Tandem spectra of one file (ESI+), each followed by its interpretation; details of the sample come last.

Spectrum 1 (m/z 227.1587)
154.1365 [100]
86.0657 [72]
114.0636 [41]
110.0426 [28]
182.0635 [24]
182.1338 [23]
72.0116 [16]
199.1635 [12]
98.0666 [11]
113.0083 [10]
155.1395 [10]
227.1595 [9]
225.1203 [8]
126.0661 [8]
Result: Mass differences fit CO to 199.1635. Retention 3.3 min.

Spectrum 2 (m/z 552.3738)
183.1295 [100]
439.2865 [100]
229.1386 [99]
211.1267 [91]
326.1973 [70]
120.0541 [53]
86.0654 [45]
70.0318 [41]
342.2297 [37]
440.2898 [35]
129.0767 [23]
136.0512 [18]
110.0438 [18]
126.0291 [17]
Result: Not annotated. Retention 3.3 min.

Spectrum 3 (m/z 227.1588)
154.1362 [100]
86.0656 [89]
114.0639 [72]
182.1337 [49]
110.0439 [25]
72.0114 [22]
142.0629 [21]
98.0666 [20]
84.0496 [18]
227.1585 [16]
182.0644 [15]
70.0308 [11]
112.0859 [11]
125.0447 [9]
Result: Unknown. Retention 3.3 min.

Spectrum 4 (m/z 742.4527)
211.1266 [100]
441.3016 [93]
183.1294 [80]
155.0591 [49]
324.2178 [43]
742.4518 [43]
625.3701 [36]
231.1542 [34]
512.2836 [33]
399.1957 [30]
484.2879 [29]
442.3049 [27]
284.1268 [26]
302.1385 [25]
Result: Best ion formula, uncertain: C38H60N7O8+. The call may need more than this one scan. Retention 3.5 min.
Ranked candidates for C38H59N7O8 [M+H]+: CCC(C)C(NC(=O)C(NC(=O)C1CCCN1C(=O)C(Cc1ccccc1)NC(=O)C1CCCN1C(=O)CN)C(C)CC)C(=O)NC(C(=O)O)C(C)C (0.13); CCC(C)C(NC(=O)C1CCCN1C(=O)C(Cc1ccccc1)NC(=O)C1CCCN1C(=O)CN)C(=O)NC(CC(C)C)C(=O)NC(C(=O)O)C(C)C (0.07); something else (0.80)
Peak assignments: 399.1957: C27H27O3+; 484.2879: C21H38N7O6+; 512.2836: C22H38N7O7+; 625.3701: C33H49N6O6+; 742.4518: C38H60N7O8+ precursor

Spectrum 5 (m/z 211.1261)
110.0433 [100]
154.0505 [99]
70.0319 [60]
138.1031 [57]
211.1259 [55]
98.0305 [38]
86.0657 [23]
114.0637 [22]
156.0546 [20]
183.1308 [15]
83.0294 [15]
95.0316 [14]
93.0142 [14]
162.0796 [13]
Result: Mass differences fit CO to 183.1308. Retention 3.6 min.

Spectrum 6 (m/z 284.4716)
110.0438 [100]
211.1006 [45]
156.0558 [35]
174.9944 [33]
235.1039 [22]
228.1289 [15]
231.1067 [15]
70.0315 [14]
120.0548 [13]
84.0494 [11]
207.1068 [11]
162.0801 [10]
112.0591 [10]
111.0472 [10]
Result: Not annotated. Retention 3.7 min.

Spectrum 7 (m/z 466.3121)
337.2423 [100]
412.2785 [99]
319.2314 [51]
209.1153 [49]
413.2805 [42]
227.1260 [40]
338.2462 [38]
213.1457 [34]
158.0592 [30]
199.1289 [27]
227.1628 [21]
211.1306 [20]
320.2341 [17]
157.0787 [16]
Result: Mass differences fit 3 H2O to 412.2785. Retention 3.8 min.

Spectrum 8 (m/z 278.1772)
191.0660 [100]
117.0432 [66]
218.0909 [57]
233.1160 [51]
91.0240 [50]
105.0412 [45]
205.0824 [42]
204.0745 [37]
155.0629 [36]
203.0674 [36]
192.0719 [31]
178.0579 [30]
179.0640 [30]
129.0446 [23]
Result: No confident match or formula. Retention 3.9 min.

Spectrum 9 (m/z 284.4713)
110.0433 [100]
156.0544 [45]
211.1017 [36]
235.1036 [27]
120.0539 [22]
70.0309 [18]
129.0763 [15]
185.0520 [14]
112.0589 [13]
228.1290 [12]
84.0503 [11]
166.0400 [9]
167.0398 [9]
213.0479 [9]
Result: No annotation. Retention 3.9 min.

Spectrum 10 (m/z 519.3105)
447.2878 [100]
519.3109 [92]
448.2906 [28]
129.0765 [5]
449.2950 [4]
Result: Best ion formula, uncertain: C31H44NaO5+. A better scan would help confirm this. Retention 4.0 min.

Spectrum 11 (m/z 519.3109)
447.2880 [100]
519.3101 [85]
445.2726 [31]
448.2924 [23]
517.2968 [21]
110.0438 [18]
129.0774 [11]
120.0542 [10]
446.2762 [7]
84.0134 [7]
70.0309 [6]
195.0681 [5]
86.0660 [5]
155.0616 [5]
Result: Ion C31H44NaO5+, likely [M+Na]+ of C31H44O5; structure open. A better scan would help confirm this. Retention 4.0 min.

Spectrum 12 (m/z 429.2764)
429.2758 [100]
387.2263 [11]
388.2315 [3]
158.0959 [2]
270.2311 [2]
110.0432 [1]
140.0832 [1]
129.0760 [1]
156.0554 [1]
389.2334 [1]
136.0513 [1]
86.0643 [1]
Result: Best ion formula, uncertain: C25H37N2O4+. Retention 4.4 min.
Peak assignments: 158.0959: C11H12N+; 387.2263: C22H31N2O4+ (loss of C3H6); 429.2758: C25H37N2O4+ precursor

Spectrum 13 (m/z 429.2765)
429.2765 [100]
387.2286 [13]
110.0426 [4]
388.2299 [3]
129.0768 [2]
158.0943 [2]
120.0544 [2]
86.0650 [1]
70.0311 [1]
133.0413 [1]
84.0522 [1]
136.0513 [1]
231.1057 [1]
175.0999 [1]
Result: Best ion formula, uncertain: C25H37N2O4+. Retention 4.4 min.
Peak assignments: 387.2286: C22H31N2O4+ (loss of C3H6); 429.2765: C25H37N2O4+ precursor

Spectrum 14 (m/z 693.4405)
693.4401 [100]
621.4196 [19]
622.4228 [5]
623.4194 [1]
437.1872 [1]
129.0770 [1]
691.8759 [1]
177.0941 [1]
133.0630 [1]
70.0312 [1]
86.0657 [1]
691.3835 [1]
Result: [M+Na]+ of C33H66O13; a weak lead is CCCCCCCCCCOCCOCCOCCOCCOCCOCCOCCOCCOCCOCCOCCC(=O)O or something close to it. Retention 4.6 min.

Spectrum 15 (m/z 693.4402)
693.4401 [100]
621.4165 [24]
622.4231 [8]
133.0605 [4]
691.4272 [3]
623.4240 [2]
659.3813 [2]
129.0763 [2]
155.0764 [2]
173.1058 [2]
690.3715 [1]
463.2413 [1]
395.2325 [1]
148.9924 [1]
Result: [M+Na]+ of C33H66O13; a weak lead is CCCCCCCCCCOCCOCCOCCOCCOCCOCCOCCOCCOCCOCCOCCC(=O)O or something close to it. Retention 4.6 min.
Peak assignments: 621.4165: C30H62NaO11+ (loss of C3H4O2); 693.4401: C33H66NaO13+ precursor

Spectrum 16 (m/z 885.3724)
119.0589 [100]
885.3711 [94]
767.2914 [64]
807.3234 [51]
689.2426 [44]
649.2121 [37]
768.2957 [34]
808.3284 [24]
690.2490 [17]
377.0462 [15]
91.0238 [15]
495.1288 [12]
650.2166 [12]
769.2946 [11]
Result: Best ion formula, uncertain: C42H61O20+. Another ion of the same compound would help confirm this. Retention 6.6 min.

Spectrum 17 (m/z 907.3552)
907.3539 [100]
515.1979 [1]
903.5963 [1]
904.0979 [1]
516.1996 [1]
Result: Best ion formula, uncertain: C42H60NaO20+. A better scan would help confirm this. Retention 6.6 min.

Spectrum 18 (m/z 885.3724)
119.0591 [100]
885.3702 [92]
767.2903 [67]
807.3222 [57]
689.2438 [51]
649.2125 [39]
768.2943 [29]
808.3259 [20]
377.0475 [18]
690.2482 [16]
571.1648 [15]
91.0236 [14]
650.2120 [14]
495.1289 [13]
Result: Best ion formula, uncertain: C42H61O20+. Another ion of the same compound would help confirm this. Retention 6.6 min.

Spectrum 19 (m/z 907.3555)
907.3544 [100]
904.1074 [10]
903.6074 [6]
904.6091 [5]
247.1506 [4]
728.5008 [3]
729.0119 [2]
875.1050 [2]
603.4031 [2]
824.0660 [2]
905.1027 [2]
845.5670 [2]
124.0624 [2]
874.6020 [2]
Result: Best ion formula, uncertain: C42H60NaO20+. A better scan would help confirm this. Retention 6.7 min.

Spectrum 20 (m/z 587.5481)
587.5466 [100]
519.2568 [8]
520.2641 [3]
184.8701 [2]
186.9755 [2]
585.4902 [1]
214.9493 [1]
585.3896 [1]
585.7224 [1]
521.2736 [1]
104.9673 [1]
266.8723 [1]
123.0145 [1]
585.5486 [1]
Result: Likely inorganic or metal-containing ion. A better scan would help confirm this. Retention 7.1 min.

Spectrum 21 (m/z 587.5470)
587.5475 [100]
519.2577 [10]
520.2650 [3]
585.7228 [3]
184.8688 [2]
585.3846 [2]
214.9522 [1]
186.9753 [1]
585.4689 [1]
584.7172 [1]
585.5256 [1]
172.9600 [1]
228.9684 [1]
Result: Likely inorganic or metal-containing ion. A better scan would help confirm this. Retention 7.2 min.

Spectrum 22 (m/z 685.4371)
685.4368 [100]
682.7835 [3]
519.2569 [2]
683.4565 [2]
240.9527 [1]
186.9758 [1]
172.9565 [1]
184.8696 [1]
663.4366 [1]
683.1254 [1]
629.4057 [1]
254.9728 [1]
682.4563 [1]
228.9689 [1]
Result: Best ion formula, uncertain: C42H63NaO4P+. Another ion of the same compound would help confirm this. Retention 7.2 min.

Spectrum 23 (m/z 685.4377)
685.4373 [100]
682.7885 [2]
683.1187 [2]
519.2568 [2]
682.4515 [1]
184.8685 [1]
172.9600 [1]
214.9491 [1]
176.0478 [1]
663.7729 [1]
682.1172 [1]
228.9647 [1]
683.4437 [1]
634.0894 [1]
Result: Best ion formula, uncertain: C42H63NaO4P+. Another ion of the same compound would help confirm this. Retention 7.3 min.

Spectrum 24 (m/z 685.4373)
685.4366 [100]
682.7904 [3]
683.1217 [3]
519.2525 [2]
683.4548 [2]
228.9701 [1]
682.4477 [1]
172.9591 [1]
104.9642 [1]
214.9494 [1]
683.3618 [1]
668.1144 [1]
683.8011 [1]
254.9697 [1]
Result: Best ion formula, uncertain: C42H63NaO4P+. Another ion of the same compound would help confirm this. Retention 7.3 min.

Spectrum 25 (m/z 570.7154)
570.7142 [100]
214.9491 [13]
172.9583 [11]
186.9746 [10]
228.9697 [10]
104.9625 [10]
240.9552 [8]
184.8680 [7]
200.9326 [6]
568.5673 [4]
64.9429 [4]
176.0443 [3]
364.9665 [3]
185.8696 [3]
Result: Likely inorganic or metal-containing ion. Retention 7.3 min.

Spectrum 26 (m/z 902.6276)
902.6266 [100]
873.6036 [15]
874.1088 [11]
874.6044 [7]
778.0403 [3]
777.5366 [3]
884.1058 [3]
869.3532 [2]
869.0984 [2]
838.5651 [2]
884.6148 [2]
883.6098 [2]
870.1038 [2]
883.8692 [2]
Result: Mass differences fit H2O to 884.6148. Retention 7.5 min.

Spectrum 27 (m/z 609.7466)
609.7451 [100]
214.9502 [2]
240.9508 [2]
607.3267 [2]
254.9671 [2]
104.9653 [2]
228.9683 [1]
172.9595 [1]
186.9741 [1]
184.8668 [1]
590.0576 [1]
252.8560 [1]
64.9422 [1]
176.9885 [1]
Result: Likely inorganic or metal-containing ion. A better scan would help confirm this. Retention 7.5 min.

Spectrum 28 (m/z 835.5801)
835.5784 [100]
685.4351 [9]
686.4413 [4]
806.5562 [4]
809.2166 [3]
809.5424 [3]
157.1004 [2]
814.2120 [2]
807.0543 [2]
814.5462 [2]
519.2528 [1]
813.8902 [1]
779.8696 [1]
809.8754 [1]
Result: Fragments with one fitting formula: 157.1004 C12H13+. Retention 7.8 min.

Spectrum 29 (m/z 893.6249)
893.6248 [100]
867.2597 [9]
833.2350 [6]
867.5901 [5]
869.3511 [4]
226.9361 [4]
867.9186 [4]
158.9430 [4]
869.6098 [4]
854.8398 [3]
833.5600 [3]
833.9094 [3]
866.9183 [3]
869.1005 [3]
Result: Not annotated. Retention 8.2 min.

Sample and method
Organism: Paenibacillus
MS platform: impact HD
Sample: material: bacterial culture extract; time: 48 h; medium: Nutrient Broth
Study: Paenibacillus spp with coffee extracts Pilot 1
Tags: Paenibacillus, Coffee
Accession: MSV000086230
